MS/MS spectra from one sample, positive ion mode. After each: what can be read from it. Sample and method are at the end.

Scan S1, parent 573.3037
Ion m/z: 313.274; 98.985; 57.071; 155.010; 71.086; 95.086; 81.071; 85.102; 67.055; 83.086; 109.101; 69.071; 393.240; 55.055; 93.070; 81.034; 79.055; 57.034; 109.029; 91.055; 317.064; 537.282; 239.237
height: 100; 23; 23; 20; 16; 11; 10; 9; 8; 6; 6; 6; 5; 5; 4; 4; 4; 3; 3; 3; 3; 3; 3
annotation: C19H37O3+; H4O4P+; C4H9+; C3H8O5P+; C5H11+; C7H11+; C6H9+; C6H13+; C5H7+; C6H11+; C8H13+; C5H9+; C19H38O6P+; C4H7+; C7H9+; -; -; -; -; -; -; -; -
Call: Likely the lipid LPI 16:0 (C25H49O12P, [M+H]+). Collision energy 27.5.

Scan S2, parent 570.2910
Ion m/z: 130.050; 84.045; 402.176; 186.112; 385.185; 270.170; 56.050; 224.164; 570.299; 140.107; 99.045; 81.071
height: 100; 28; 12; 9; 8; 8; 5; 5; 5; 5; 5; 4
annotation: C5H8NO3+; C4H6NO+; C18H28NO9+; C9H16NO3+; C19H29O8+; C14H24NO4+; C3H6N+; C13H22NO2+; -; C8H14NO+; C5H7O2+; C6H9+
Call: Ion formula probably C28H44NO11+. Collision energy 27.5.

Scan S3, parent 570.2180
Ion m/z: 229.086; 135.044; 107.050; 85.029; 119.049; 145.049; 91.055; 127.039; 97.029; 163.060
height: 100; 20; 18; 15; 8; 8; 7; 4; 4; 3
annotation: C14H13O3+; C8H7O2+; C7H7O+; C4H5O2+; C8H7O+; C6H9O4+; C7H7+; C6H7O3+; C5H5O2+; -
Call: [M+NH4]+ of C26H32O13; a weak lead is OCC1OC(OC2C(CO)OC(Oc3cc(O)cc(C=Cc4ccc(O)cc4)c3)C(O)C2O)C(O)C(O)C1O or something close to it. Class: Stilbenes. Collision energy 27.5.

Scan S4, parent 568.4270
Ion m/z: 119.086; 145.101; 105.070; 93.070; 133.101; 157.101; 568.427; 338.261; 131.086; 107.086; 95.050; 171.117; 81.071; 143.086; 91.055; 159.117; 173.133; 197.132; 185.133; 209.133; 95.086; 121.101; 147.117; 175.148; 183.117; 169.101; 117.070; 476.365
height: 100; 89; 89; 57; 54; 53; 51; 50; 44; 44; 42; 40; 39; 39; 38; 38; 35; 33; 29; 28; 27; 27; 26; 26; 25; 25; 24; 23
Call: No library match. Tentative formulas, best first: C38H54N3O+, score 0.11. Low-mass fragments fit 173.133 C13H17+, 171.117 C13H15+, 169.101 C13H13+, 159.117 C12H15+, 157.101 C12H13+, 147.117 C11H15+, 145.101 C11H13+, 143.086 C11H11+, 133.101 C10H13+, 131.086 C10H11+, 121.101 C9H13+, 119.086 C9H11+, 117.070 C9H9+, 107.086 C8H11+, 105.070 C8H9+, 95.086 C7H11+, 95.050 C6H7O+, 93.070 C7H9+, 91.055 C7H7+, 81.071 C6H9+. Often a marker: 91.055 (benzyl or tropylium); isomers are possible. Collision energy 27.5.

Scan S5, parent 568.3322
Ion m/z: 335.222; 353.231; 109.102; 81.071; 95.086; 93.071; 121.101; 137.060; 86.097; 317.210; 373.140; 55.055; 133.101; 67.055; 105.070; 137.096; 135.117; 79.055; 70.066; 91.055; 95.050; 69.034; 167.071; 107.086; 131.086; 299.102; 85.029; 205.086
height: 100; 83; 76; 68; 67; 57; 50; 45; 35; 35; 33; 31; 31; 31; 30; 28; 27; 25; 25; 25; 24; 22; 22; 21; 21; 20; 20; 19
annotation: -; -; C8H13+; C6H9+; C7H11+; C7H9+; C9H13+; C8H9O2+; -; -; -; C4H7+; C10H13+; C5H7+; C8H9+; C9H13O+; C10H15+; C6H7+; -; C7H7+; C6H7O+; C4H5O+; C9H11O3+; C8H11+; C10H11+; -; C4H5O2+; C12H13O3+
Call: The ion is C26H50NO12+. Collision energy 27.5.

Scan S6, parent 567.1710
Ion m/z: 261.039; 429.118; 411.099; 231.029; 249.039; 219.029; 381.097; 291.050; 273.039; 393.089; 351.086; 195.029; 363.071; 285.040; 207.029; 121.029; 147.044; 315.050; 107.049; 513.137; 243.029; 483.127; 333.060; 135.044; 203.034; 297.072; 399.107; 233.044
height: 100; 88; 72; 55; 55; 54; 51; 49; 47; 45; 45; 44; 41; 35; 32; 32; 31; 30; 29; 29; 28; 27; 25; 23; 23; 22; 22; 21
annotation: C13H9O6+; C22H21O9+; -; C12H7O5+; C12H9O6+; C11H7O5+; -; C14H11O7+; C14H9O6+; -; -; C9H7O5+; C17H15O9+; C15H9O6+; C10H7O5+; C7H5O2+; C9H7O2+; C16H11O7+; C7H7O+; -; C13H7O5+; -; C16H13O8+; C8H7O2+; C11H7O4+; -; C21H19O8+; C12H9O5+
Call: [M+H]+ of C26H30O14; a weak lead is O=C1CC(c2ccc(O)cc2)Oc2c1c(O)c(C1OCC(O)C(O)C1O)c(O)c2C1OC(CO)C(O)C(O)C1O or something close to it. Class: Flavonoids. Collision energy 27.5.
Structure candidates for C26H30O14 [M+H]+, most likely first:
- O=C1CC(c2ccc(O)cc2)Oc2c1c(O)c(C1OC(CO)C(O)C(O)C1O)c(O)c2C1OCC(O)C(O)C1O (0.13)
- O=C1CC(c2ccc(O)cc2)Oc2c1c(O)c(C1OCC(O)C(O)C1O)c(O)c2C1OC(CO)C(O)C(O)C1O (0.11)
- none of these (0.76)

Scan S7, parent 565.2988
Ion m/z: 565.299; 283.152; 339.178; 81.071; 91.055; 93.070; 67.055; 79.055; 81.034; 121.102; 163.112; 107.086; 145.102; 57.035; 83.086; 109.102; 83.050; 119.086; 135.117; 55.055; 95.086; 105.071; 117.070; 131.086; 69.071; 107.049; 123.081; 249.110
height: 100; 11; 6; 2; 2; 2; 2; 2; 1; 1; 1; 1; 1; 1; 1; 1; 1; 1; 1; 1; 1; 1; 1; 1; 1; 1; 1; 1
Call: Possibly a dimer of the ion at 283.152. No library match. Tentative formulas, best first: C28H46NaO10+, score 0.28. Low-mass fragments fit 163.112 C11H15O+, 145.102 C11H13+, 135.117 C10H15+, 131.086 C10H11+, 123.081 C8H11O+, 121.102 C9H13+, 119.086 C9H11+, 117.070 C9H9+, 109.102 C8H13+, 107.086 C8H11+, 107.049 C7H7O+, 105.071 C8H9+, 95.086 C7H11+, 93.070 C7H9+, 91.055 C7H7+, 83.086 C6H11+, 83.050 C5H7O+, 81.071 C6H9+, 81.034 C5H5O+, 79.055 C6H7+, 69.071 C5H9+, 67.055 C5H7+. Often a marker: 91.055 (benzyl or tropylium); isomers are possible. Collision energy 27.5.

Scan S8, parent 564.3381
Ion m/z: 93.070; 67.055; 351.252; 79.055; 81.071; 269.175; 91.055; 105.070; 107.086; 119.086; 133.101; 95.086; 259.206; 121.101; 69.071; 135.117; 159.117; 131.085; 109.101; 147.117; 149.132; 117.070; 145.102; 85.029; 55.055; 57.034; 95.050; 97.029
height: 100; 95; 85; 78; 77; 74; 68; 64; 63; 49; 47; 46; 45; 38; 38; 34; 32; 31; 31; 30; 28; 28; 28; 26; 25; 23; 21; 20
annotation: C7H9+; C5H7+; -; C6H7+; C6H9+; C15H25O4+; C7H7+; C8H9+; C8H11+; C9H11+; C10H13+; C7H11+; C18H27O+; C9H13+; C5H9+; C10H15+; C12H15+; C10H11+; C8H13+; C11H15+; C11H17+; C9H9+; C11H13+; C4H5O2+; C4H7+; C3H5O+; C6H7O+; C5H5O2+
Call: C27H50NO11+; most likely C27H46O11 as [M+NH4]+. No structure assigned. Collision energy 27.5.

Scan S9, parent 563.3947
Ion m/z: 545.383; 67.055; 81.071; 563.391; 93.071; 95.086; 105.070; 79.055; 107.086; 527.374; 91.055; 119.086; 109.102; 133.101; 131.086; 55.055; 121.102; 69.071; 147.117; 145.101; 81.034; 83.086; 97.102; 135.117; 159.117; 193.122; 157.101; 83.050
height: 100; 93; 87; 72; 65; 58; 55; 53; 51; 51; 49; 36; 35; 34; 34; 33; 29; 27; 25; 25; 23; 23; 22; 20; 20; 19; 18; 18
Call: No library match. No formula scored well. Neutral losses: 2 H2O to 527.374. Low-mass fragments fit 159.117 C12H15+, 157.101 C12H13+, 147.117 C11H15+, 145.101 C11H13+, 135.117 C10H15+, 133.101 C10H13+, 131.086 C10H11+, 121.102 C9H13+, 119.086 C9H11+, 109.102 C8H13+, 107.086 C8H11+, 105.070 C8H9+, 97.102 C7H13+, 95.086 C7H11+, 93.071 C7H9+, 91.055 C7H7+, 83.086 C6H11+, 83.050 C5H7O+, 81.071 C6H9+, 81.034 C5H5O+, 79.055 C6H7+. Often a marker: 91.055 (benzyl or tropylium); isomers are possible. Collision energy 27.5.

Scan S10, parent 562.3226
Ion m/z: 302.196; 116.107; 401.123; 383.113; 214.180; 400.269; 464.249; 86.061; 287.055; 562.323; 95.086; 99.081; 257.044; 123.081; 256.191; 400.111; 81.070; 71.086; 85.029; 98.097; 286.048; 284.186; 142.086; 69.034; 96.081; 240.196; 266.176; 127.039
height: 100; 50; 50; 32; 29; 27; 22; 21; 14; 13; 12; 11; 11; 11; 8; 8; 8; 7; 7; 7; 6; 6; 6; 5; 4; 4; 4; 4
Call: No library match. No formula scored well. Neutral losses: C6H10O5 to 400.269. Low-mass fragments fit 142.086 C7H12NO2+, 123.081 C8H11O+, 116.107 C6H14NO+, 99.081 C6H11O+, 98.097 C6H12N+, 95.086 C7H11+, 86.061 C4H8NO+, 85.029 C4H5O2+, 81.070 C6H9+. Collision energy 27.5.

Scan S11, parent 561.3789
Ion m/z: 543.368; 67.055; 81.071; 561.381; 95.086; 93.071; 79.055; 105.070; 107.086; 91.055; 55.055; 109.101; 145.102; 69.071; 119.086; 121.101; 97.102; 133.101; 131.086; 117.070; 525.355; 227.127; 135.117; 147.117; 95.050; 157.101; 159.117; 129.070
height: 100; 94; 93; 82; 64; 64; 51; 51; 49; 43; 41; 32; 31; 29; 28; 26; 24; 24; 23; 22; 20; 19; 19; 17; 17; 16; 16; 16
annotation: C33H51O6+ (loss of H2O); C5H7+; C6H9+; C33H53O7+ (precursor); C7H11+; C7H9+; C6H7+; C8H9+; C8H11+; C7H7+; C4H7+; C8H13+; C11H13+; C5H9+; C9H11+; C9H13+; C7H13+; C10H13+; C10H11+; C9H9+; -; C12H19O4+; C10H15+; C11H15+; C6H7O+; C12H13+; C12H15+; C10H9+
Call: C33H53O7+; most likely C33H52O7 as [M+H]+. No structure assigned. Collision energy 27.5.

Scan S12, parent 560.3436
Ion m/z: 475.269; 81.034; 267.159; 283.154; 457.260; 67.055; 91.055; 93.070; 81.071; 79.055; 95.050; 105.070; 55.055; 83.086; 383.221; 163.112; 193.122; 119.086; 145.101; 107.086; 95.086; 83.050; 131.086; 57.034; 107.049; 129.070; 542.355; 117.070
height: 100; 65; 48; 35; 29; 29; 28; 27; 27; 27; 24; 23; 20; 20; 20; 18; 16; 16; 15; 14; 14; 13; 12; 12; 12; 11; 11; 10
annotation: C27H39O7+ (loss of CH11NO3); C5H5O+; C15H23O4+; C15H23O5+; C27H37O6+; C5H7+; C7H7+; C7H9+; C6H9+; C6H7+; C6H7O+; C8H9+; C4H7+; C6H11+; -; C11H15O+; C12H17O2+; C9H11+; C11H13+; C8H11+; C7H11+; C5H7O+; C10H11+; C3H5O+; C7H7O+; C10H9+; -; C9H9+
Call: C28H50NO10+; most likely C28H46O10 as [M+NH4]+. No structure assigned. Collision energy 27.5.

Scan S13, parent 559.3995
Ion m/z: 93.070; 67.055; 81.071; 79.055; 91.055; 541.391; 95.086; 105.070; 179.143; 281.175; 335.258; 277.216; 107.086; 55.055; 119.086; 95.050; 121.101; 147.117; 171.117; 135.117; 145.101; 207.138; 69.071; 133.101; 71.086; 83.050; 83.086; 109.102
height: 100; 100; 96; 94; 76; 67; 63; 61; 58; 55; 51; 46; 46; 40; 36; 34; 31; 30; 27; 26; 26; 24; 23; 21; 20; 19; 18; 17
annotation: C7H9+; C5H7+; C6H9+; C6H7+; C7H7+; C34H53O5+ (loss of H2O); C7H11+; C8H9+; C12H19O+; C16H25O4+; C21H35O3+; C18H29O2+; C8H11+; C4H7+; C9H11+; C6H7O+; C9H13+; C11H15+; C13H15+; C10H15+; C11H13+; C13H19O2+; C5H9+; C10H13+; C5H11+; C5H7O+; C6H11+; C8H13+
Call: Ion formula probably C34H55O6+. Collision energy 27.5.

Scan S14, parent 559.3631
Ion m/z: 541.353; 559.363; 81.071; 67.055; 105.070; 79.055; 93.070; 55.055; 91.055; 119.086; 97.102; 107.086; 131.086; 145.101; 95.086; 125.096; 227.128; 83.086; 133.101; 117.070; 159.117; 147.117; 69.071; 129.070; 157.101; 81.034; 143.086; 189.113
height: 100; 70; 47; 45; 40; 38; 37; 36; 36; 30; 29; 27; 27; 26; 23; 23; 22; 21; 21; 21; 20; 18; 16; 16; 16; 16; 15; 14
annotation: C33H49O6+ (loss of H2O); C33H51O7+ (precursor); C6H9+; C5H7+; C8H9+; C6H7+; C7H9+; C4H7+; C7H7+; C9H11+; C7H13+; C8H11+; C10H11+; C11H13+; C7H11+; C8H13O+; C12H19O4+; C6H11+; C10H13+; C9H9+; C12H15+; C11H15+; C5H9+; C10H9+; C12H13+; C5H5O+; C11H11+; C9H17O4+
Call: Ion formula probably C33H51O7+. Collision energy 27.5.

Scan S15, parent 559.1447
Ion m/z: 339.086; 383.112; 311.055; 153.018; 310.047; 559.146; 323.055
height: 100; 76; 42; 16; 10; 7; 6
annotation: C19H15O6+; C21H19O7+; C17H11O6+; C7H5O4+; C17H10O6+•; C27H27O13+ (precursor); C18H11O6+
Call: C27H27O13+; most likely C27H26O13 as [M+H]+. No structure assigned. Collision energy 27.5.

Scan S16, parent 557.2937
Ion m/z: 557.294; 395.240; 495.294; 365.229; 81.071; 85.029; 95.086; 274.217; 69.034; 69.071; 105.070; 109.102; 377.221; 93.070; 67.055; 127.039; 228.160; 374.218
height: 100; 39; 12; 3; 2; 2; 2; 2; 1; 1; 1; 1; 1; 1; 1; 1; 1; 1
annotation: C26H46NaO11+ (precursor); C20H36NaO6+; C25H44NaO8+ (loss of CH2O3); -; C6H9+; C4H5O2+; C7H11+; -; -; -; -; -; -; -; -; -; -; -
Call: C26H46NaO11+; most likely C26H46O11 as [M+Na]+. No structure assigned. Collision energy 27.5.

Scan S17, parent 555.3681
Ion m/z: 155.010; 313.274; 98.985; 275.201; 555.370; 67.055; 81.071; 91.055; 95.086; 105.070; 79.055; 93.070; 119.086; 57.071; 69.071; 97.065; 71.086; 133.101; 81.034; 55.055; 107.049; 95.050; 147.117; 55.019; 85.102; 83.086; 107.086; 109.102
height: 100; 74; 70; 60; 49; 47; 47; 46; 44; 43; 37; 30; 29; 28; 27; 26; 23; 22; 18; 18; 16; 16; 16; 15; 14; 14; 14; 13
annotation: -; C19H37O3+; -; C18H27O2+; C34H51O6+ (precursor); C5H7+; C6H9+; C7H7+; C7H11+; C8H9+; C6H7+; C7H9+; C9H11+; C4H9+; C5H9+; C6H9O+; C5H11+; C10H13+; C5H5O+; C4H7+; C7H7O+; C6H7O+; C11H15+; C3H3O+; C6H13+; C6H11+; C8H11+; C8H13+
Call: The ion is C34H51O6+. Collision energy 27.5.

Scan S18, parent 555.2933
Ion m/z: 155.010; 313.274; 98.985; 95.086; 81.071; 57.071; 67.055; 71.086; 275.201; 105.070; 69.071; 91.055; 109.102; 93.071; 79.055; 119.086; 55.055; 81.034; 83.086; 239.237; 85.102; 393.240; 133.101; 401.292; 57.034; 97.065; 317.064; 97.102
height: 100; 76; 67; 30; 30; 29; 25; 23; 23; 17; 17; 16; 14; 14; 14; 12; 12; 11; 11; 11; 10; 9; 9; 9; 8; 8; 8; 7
annotation: C3H8O5P+; C19H37O3+; H4O4P+; C7H11+; C6H9+; C4H9+; C5H7+; C5H11+; C18H27O2+; C8H9+; C5H9+; C7H7+; C8H13+; C7H9+; C6H7+; C9H11+; C4H7+; C5H5O+; C6H11+; C16H31O+; C6H13+; C19H38O6P+; C10H13+; C22H41O6+; C3H5O+; C6H9O+; C9H18O10P+; C7H13+
Call: Likely the lipid LPI 16:0 (C25H49O12P, [M+H-H2O]+). Collision energy 27.5.

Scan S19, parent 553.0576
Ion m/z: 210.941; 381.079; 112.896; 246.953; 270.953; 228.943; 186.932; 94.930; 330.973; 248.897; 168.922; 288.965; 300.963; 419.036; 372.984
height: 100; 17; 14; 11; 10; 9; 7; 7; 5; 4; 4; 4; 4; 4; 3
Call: Likely inorganic or metal-containing ion. Collision energy 27.5.

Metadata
Species named by the depositors: Causonis japonica
Acquired on: Q Exactive
Study: Reference metabolome of Causonis japonica, several tissues, redundant spectra removed
